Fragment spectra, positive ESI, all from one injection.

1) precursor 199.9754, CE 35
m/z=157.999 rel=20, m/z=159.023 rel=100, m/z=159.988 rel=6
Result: Likely inorganic or metal-containing ion. This scan alone may not settle the call. Estimated probability 0.78. The spectrum may be mixed. Observed at 901 s.

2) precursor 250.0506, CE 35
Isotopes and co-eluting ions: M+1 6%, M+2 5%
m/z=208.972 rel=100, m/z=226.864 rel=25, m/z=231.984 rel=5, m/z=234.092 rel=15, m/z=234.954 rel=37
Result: Likely inorganic or metal-containing ion. Estimated probability 0.80. Observed at 901 s.

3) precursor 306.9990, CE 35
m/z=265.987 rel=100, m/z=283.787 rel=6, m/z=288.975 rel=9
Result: Likely inorganic or metal-containing ion. Estimated probability 0.65. Observed at 902 s.

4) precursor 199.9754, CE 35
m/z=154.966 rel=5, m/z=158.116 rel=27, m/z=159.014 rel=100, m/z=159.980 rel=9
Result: Likely inorganic or metal-containing ion. This scan alone may not settle the call. Estimated probability 0.78. The spectrum may be mixed. Observed at 903 s.

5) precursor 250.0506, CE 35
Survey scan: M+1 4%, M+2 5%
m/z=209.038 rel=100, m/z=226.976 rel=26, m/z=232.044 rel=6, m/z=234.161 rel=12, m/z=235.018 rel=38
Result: Likely inorganic or metal-containing ion. This scan alone may not settle the call. Estimated probability 0.78. Observed at 904 s.

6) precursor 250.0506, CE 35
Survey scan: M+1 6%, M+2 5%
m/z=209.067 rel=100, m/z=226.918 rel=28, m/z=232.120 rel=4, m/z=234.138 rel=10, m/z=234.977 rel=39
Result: Likely inorganic or metal-containing ion. This scan alone may not settle the call. Estimated probability 0.78. Observed at 907 s.

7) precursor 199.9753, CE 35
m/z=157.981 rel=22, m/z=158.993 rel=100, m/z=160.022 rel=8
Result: Likely inorganic or metal-containing ion. This scan alone may not settle the call. Estimated probability 0.78. The spectrum may be mixed. Observed at 908 s.

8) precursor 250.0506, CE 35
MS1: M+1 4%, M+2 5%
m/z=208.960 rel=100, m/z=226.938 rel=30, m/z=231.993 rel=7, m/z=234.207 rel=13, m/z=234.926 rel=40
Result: Likely inorganic or metal-containing ion. Estimated probability 0.65. Observed at 909 s.

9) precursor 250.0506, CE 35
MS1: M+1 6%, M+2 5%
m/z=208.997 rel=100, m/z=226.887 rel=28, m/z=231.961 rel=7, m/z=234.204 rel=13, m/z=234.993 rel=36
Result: Likely inorganic or metal-containing ion. This scan alone may not settle the call. Estimated probability 0.78. Observed at 912 s.

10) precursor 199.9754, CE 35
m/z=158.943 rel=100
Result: Likely inorganic or metal-containing ion. Estimated probability 0.65. The spectrum may be mixed. Observed at 914 s.

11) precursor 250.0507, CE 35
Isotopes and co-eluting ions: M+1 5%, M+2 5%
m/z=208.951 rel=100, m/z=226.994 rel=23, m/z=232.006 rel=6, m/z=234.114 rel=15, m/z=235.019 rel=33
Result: Likely inorganic or metal-containing ion. This scan alone may not settle the call. Estimated probability 0.78. Observed at 915 s.

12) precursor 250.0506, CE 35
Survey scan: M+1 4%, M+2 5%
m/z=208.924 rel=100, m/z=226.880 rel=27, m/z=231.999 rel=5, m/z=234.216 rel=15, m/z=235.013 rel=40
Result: Likely inorganic or metal-containing ion. This scan alone may not settle the call. Estimated probability 0.78. Observed at 917 s.

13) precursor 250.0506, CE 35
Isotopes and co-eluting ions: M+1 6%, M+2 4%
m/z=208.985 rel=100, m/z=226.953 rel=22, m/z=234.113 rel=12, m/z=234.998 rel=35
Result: Likely inorganic or metal-containing ion. This scan alone may not settle the call. Estimated probability 0.78. Observed at 919 s.

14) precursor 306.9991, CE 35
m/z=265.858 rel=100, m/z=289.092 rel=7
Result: Likely inorganic or metal-containing ion. Estimated probability 0.65. Observed at 920 s.

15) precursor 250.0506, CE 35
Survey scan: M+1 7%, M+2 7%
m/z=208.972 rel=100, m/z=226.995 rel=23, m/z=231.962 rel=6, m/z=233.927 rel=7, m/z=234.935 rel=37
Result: Likely inorganic or metal-containing ion. Estimated probability 0.65. Observed at 922 s.

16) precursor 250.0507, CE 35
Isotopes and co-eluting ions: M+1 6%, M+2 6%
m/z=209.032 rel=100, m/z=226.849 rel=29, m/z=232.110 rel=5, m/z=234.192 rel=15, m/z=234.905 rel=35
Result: Likely inorganic or metal-containing ion. This scan alone may not settle the call. Estimated probability 0.78. Observed at 925 s.

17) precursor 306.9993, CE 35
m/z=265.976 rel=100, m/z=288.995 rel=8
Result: Likely inorganic or metal-containing ion. Estimated probability 0.65. Observed at 927 s.

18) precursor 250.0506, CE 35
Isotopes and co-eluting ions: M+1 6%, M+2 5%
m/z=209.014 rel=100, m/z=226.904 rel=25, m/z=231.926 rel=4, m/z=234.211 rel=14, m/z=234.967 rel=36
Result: Likely inorganic or metal-containing ion. This scan alone may not settle the call. Estimated probability 0.78. Observed at 931 s.

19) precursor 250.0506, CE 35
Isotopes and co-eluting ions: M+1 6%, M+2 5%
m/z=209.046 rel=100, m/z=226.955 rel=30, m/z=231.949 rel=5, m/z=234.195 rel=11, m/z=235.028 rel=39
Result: Likely inorganic or metal-containing ion. This scan alone may not settle the call. Estimated probability 0.78. Observed at 933 s.

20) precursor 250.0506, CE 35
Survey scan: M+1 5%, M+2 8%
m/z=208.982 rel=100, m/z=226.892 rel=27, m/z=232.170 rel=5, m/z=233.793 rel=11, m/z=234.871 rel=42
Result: Likely inorganic or metal-containing ion. Estimated probability 0.80. Observed at 935 s.

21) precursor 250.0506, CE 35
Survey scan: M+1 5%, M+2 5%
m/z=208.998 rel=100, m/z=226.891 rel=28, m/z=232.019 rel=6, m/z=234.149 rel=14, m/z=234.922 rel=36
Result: Likely inorganic or metal-containing ion. This scan alone may not settle the call. Estimated probability 0.78. Observed at 938 s.

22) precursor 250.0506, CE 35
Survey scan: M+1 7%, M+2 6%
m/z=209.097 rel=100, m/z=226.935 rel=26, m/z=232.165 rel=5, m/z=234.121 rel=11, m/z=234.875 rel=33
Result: Likely inorganic or metal-containing ion. This scan alone may not settle the call. Estimated probability 0.78. Observed at 941 s.

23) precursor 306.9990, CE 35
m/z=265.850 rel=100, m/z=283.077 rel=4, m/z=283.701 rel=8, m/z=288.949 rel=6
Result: Likely inorganic or metal-containing ion. Estimated probability 0.65. Observed at 942 s.

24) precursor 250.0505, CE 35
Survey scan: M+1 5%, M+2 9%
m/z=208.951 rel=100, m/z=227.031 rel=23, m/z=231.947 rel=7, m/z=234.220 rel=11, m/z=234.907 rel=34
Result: Likely inorganic or metal-containing ion. This scan alone may not settle the call. Estimated probability 0.78. Observed at 946 s.

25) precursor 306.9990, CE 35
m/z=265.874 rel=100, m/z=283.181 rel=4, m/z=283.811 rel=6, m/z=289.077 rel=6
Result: Likely inorganic or metal-containing ion. Estimated probability 0.65. Observed at 950 s.

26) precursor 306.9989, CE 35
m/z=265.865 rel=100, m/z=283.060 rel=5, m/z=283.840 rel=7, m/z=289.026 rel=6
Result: Likely inorganic or metal-containing ion. Estimated probability 0.65. Observed at 953 s.

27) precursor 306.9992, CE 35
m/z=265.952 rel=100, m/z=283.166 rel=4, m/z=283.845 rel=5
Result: Likely inorganic or metal-containing ion. Estimated probability 0.65. Observed at 956 s.

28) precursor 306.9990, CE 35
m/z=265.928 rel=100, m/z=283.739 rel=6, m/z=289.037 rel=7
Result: Likely inorganic or metal-containing ion. Estimated probability 0.65. Observed at 958 s.

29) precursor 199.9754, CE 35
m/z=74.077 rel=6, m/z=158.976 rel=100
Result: Likely inorganic or metal-containing ion. Estimated probability 0.65. The spectrum may be mixed. Observed at 960 s.

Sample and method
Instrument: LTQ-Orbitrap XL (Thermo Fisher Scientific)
Run details: a blank or control run
Title: Physcomitrella patens metabolite analysis using stable isotopes
